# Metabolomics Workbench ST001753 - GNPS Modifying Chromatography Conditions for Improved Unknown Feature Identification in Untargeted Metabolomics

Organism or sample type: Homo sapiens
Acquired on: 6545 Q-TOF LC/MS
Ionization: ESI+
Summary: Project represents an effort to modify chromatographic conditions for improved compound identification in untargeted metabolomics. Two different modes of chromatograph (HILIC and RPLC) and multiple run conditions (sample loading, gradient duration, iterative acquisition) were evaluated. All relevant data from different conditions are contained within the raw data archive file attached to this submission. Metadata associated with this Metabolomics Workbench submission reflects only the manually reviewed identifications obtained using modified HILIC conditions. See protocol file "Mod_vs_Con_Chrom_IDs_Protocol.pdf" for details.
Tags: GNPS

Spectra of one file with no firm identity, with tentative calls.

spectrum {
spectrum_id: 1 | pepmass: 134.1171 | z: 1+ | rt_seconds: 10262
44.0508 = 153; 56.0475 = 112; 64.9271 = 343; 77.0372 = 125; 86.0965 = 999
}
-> Ion formula probably C6H16NO2+. This spectrum alone may not be enough to confirm it. Confidence 0.84.
Peak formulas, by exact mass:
86.0965: C5H12N+ loss of CH4O2

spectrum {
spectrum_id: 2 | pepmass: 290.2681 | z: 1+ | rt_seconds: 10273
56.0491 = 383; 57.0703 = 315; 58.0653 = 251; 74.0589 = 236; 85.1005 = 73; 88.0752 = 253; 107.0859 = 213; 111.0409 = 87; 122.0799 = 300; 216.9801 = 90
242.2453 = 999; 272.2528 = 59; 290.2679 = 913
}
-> Ion C16H36NO3+, likely [M+H]+ of C16H35NO3; structure open. Likely class: Organonitrogen compounds. Confidence 0.87.
Peak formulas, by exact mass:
56.0491: C3H6N+
57.0703: C4H9+
58.0653: C3H8N+
74.0589: C3H8NO+
85.1005: C6H13+
88.0752: C4H10NO+
107.0859: C8H11+ loss of C8H25NO3
122.0799: C4H12NO3+ loss of C12H24
290.2679: C16H36NO3+ precursor
Candidates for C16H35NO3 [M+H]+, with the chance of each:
N,N-bis(2-hydroxyethyl)dodecan-1-amine oxide, CCCCCCCCCCCC[N+]([O-])(CCO)CCO (49%)
other (51%)

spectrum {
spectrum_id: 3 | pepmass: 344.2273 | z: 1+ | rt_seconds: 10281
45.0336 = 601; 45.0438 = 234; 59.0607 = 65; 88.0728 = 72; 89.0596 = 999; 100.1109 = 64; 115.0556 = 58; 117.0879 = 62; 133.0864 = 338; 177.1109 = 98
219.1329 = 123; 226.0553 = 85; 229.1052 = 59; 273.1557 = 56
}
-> By mass alone: 133.0864 C6H13O3+, 100.1109 C6H14N+, 89.0596 C4H9O2+, 59.0607 C2H7N2+, 45.0336 C2H5O+.

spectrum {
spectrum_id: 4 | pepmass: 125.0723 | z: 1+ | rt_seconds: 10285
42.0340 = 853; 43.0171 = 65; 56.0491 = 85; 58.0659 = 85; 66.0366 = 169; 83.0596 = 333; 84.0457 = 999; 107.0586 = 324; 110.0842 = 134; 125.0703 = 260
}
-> By mass alone: 58.0659 C3H8N+, 56.0491 C3H6N+, 42.0340 C2H4N+.

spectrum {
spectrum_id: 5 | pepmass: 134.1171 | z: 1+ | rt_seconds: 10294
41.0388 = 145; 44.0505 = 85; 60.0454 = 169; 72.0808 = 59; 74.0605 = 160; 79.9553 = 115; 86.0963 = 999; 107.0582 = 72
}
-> Ion C6H16NO2+, likely [M+H]+ of C6H15NO2; structure open. Confidence 0.84.
Peak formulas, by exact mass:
41.0388: C3H5+ loss of C3H11NO2
72.0808: C4H10N+ loss of C2H6O2
74.0605: C3H8NO+ loss of C3H8O
86.0963: C5H12N+ loss of CH4O2

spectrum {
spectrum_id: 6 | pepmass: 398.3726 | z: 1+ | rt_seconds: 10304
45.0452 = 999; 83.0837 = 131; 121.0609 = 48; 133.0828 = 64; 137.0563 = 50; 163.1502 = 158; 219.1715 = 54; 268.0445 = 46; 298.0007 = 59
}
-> Ranked ion formulas (unconfirmed): C23H48N3O2+ 0.09.

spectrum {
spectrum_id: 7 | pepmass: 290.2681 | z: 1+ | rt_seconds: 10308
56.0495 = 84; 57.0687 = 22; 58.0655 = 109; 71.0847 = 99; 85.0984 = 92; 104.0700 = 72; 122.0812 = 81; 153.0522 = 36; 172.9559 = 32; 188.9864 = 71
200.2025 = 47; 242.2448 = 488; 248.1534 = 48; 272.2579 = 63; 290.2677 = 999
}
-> Ion C16H36NO3+, likely [M+H]+ of C16H35NO3; structure open.

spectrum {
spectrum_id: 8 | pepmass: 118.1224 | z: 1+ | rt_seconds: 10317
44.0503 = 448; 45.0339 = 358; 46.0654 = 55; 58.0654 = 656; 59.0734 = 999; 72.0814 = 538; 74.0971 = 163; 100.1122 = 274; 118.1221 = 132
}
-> [M+H]+ of C6H15NO, probably N,N-Diethylethanolamine, CCN(CC)CCO. Likely class: Organonitrogen compounds. Confidence 0.80.
Peak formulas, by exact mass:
44.0503: C2H6N+ loss of C4H10O
45.0339: C2H5O+ loss of C4H11N
46.0654: C2H8N+ loss of C4H8O
58.0654: C3H8N+ loss of C3H8O
72.0814: C4H10N+ loss of C2H6O
74.0971: C4H12N+ loss of C2H4O
100.1122: C6H14N+ loss of H2O
118.1221: C6H16NO+ precursor
Candidates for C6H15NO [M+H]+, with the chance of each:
N,N-Diethylethanolamine, CCN(CC)CCO (80%)
other (20%)

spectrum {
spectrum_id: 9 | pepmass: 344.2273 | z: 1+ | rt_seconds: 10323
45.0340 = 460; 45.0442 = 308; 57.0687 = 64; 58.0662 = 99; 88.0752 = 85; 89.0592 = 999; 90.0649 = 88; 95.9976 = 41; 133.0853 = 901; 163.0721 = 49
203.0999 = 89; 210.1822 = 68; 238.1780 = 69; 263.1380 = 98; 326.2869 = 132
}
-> By mass alone: 89.0592 C4H9O2+, 88.0752 C4H10NO+, 57.0687 C4H9+, 45.0340 C2H5O+.

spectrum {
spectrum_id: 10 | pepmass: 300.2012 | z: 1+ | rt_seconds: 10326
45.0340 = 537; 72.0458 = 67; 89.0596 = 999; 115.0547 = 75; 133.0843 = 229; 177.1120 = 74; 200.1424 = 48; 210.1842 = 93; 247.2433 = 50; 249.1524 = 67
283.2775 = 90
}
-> [M+NH4]+ of C12H26O7, probably Hexaethylene glycol, OCCOCCOCCOCCOCCOCCO. Confidence 0.89.
Peak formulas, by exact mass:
45.0340: C2H5O+
89.0596: C4H9O2+
115.0547: C9H7+ loss of C3H23NO7
Candidates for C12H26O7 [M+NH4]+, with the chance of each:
Hexaethylene glycol, OCCOCCOCCOCCOCCOCCO (89%)
other (11%)

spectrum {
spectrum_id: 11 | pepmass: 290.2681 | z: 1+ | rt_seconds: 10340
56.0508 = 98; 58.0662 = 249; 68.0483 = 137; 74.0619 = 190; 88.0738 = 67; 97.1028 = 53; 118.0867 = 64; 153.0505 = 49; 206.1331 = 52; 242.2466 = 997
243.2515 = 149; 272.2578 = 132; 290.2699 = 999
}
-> [M+H]+ of C16H35NO3; a weak lead is N,N-bis(2-hydroxyethyl)dodecan-1-amine oxide, CCCCCCCCCCCC[N+]([O-])(CCO)CCO or something close to it. Likely class: Organonitrogen compounds. This scan alone may not settle the call. Confidence 0.50.
Peak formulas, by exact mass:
68.0483: C4H6N+
118.0867: C5H12NO2+ loss of C11H24O
242.2466: C15H32NO+ loss of CH4O2
272.2578: C16H34NO2+ loss of H2O
290.2699: C16H36NO3+ precursor
Candidates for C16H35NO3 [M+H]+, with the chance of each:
N,N-bis(2-hydroxyethyl)dodecan-1-amine oxide, CCCCCCCCCCCC[N+]([O-])(CCO)CCO (50%)
other (50%)

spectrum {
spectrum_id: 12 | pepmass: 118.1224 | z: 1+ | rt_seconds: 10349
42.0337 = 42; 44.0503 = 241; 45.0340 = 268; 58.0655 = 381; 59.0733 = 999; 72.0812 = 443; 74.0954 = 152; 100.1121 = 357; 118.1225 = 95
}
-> [M+H]+ of C6H15NO, probably N,N-Diethylethanolamine, CCN(CC)CCO. Likely class: Organonitrogen compounds. Confidence 0.80.
Peak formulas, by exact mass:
42.0337: C2H4N+ loss of C4H12O
44.0503: C2H6N+ loss of C4H10O
45.0340: C2H5O+ loss of C4H11N
58.0655: C3H8N+ loss of C3H8O
72.0812: C4H10N+ loss of C2H6O
74.0954: C4H12N+ loss of C2H4O
100.1121: C6H14N+ loss of H2O
118.1225: C6H16NO+ precursor
Candidates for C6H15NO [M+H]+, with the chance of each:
N,N-Diethylethanolamine, CCN(CC)CCO (80%)
other (20%)

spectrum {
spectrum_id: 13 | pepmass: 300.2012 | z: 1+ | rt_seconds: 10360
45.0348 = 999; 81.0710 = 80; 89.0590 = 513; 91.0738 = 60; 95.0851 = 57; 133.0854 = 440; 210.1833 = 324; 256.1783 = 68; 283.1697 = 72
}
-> Ion formula C12H30NO7+; adduct and structure open.

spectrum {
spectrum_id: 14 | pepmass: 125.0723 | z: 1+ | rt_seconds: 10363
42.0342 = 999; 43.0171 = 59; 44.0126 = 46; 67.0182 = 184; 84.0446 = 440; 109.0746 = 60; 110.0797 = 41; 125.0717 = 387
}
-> By mass alone: 84.0446 C4H6NO+, 67.0182 C4H3O+, 42.0342 C2H4N+.

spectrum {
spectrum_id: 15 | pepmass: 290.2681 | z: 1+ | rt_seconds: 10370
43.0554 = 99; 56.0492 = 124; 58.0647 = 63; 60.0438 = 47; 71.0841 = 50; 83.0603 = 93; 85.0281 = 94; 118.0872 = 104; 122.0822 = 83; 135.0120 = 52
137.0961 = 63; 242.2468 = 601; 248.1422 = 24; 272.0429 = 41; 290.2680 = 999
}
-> [M+H]+ of C16H35NO3; a weak lead is N,N-bis(2-hydroxyethyl)dodecan-1-amine oxide, CCCCCCCCCCCC[N+]([O-])(CCO)CCO or something close to it. Likely class: Organonitrogen compounds. Confidence 0.62.
Peak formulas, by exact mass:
56.0492: C3H6N+
58.0647: C3H8N+
60.0438: C2H6NO+
85.0281: C4H5O2+
118.0872: C5H12NO2+ loss of C11H24O
137.0961: C9H13O+ loss of C7H23NO2
242.2468: C15H32NO+ loss of CH4O2
290.2680: C16H36NO3+ precursor
Candidates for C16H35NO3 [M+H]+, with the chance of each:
N,N-bis(2-hydroxyethyl)dodecan-1-amine oxide, CCCCCCCCCCCC[N+]([O-])(CCO)CCO (62%)
other (38%)

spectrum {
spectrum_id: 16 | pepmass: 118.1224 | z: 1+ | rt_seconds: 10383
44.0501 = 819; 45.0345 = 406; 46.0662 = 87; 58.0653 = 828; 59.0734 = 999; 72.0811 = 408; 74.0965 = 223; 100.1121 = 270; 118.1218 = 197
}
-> [M+H]+ of C6H15NO, probably N,N-Diethylethanolamine, CCN(CC)CCO. Likely class: Organonitrogen compounds. Confidence 0.80.
Peak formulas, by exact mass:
44.0501: C2H6N+ loss of C4H10O
58.0653: C3H8N+ loss of C3H8O
72.0811: C4H10N+ loss of C2H6O
74.0965: C4H12N+ loss of C2H4O
100.1121: C6H14N+ loss of H2O
118.1218: C6H16NO+ precursor
Candidates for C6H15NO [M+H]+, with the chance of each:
N,N-Diethylethanolamine, CCN(CC)CCO (80%)
other (20%)

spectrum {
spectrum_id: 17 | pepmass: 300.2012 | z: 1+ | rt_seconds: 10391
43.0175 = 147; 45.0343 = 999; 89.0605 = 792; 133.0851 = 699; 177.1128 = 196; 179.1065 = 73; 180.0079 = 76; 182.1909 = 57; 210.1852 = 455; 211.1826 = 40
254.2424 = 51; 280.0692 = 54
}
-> [M+NH4]+ of C12H26O7, probably Hexaethylene glycol, OCCOCCOCCOCCOCCOCCO. Confidence 0.88.
Peak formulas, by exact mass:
43.0175: C2H3O+
45.0343: C2H5O+
89.0605: C4H9O2+
133.0851: C6H13O3+ loss of C6H17NO4
Candidates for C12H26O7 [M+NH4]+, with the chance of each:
Hexaethylene glycol, OCCOCCOCCOCCOCCOCCO (88%)
other (12%)

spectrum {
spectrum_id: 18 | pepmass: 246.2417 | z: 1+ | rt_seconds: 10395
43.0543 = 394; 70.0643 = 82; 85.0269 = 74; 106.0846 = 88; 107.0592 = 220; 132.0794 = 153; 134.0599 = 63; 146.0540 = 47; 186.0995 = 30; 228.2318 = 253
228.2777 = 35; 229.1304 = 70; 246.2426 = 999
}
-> Ion formula C14H32NO2+; adduct and structure open. Confidence 0.94.
Peak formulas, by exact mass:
43.0543: C3H7+
70.0643: C4H8N+ loss of C10H24O2
228.2318: C14H30NO+ loss of H2O
246.2426: C14H32NO2+ precursor
Candidates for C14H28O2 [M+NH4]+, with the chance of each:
Myristic acid, CCCCCCCCCCCCCC(=O)O (30%)
other (70%)

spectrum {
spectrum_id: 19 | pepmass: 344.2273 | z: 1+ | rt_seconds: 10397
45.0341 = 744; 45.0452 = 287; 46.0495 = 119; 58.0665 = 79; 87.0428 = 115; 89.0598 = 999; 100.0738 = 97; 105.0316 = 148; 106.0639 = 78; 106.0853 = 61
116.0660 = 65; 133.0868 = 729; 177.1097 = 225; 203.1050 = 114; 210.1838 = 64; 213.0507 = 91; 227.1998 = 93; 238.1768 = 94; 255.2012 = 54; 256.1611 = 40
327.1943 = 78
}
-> Ion formula probably C14H34NO8+. This spectrum alone may not be enough to confirm it. Confidence 0.58.
Peak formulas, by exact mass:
45.0341: C2H5O+
87.0428: C4H7O2+
89.0598: C4H9O2+
133.0868: C6H13O3+
210.1838: C13H24NO+ loss of CH10O7
Candidates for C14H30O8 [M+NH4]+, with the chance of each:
heptaethylene glycol, OCCOCCOCCOCCOCCOCCOCCO (53%)
other (47%)
